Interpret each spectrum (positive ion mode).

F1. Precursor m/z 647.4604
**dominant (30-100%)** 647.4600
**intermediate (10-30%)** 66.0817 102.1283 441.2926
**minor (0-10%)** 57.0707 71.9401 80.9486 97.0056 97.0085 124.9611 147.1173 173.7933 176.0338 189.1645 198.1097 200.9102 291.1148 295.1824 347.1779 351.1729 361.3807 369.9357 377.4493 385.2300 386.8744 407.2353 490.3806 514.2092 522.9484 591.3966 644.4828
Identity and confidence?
Likely formula C42H63O3P ([M+H]+, ion C42H64O3P+). tR 28.4 min. Energy setting: 27.5.

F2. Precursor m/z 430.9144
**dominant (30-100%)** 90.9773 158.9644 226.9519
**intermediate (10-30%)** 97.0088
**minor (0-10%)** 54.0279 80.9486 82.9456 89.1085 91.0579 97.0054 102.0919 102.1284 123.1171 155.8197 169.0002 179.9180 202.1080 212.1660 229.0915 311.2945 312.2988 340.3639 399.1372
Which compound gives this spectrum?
Reads as salt cluster ion (C6H6O12Na7+). tR 28.4 min. Energy setting: 27.5.

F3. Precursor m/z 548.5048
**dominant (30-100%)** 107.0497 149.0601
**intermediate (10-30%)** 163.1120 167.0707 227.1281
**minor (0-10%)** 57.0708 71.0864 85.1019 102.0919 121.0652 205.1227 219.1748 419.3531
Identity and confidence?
[M+NH4]+ of C35H62O3; probably Irganox 1076, CCCCCCCCCCCCCCCCCCOC(=O)CCc1cc(C(C)(C)C)c(O)c(C(C)(C)C)c1 or a near isomer. Likely class: Fatty Acyls. tR 28.4 min. Energy setting: 27.5.
Possible structures for C35H62O3 [M+NH4]+ (probability): Irganox 1076, CCCCCCCCCCCCCCCCCCOC(=O)CCc1cc(C(C)(C)C)c(O)c(C(C)(C)C)c1: 0.83; something else: 0.17
Peak assignments: m/z 57.0708 C4H9+; m/z 71.0864 C5H11+; m/z 85.1019 C6H13+; m/z 107.0497 C7H7O+; m/z 149.0601 C9H9O2+; m/z 163.1120 C11H15O+; m/z 167.0707 C9H11O3+; m/z 205.1227 C13H17O2+

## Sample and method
Organism or sample type: Homo sapiens
Mass spectrometer: Thermo Q Exactive Orbitrap
This injection: method: hexane phase; reversed phase C18; positive mode; extract: hexane phase; strain: TERT-hWA; time: day 12; treatment: adipogenic differentiation cocktail; material: Adipocyte spheroids
Data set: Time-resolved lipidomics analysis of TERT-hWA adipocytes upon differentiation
